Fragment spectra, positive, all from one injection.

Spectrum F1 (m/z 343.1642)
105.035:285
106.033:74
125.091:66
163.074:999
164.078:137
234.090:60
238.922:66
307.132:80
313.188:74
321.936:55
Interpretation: Candidate ion formulas, none certain: C19H23N2O4+, score 0.23. tR 1.1 min.

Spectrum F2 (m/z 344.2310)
105.034:136 "C7H5O+"
123.075:95
151.910:83
163.075:999 "C10H11O2+"
164.079:132
170.042:68
178.018:73
216.118:88
296.102:76
327.197:76
Interpretation: [M+NH4]+ of C14H30O8, probably heptaethylene glycol, OCCOCCOCCOCCOCCOCCOCCO. This scan alone may not settle the call. Estimated probability 0.75. tR 2.1 min.
Structure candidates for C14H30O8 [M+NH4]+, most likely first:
- heptaethylene glycol, OCCOCCOCCOCCOCCOCCOCCO: 0.75
- something else: 0.25

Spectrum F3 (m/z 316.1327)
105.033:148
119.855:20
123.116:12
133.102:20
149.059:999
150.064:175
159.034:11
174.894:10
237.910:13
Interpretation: Candidate ion formulas, none certain: C13H22N3O4S+, score 0.24. tR 1.7 min.

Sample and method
Source: Homo sapiens
Acquired on: impact
Extract: ethanol-water (9:1)
Clinical group: healthy
Method: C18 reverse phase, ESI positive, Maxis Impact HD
Time: day 6
Material: feces
Study: Malawi Legume Study
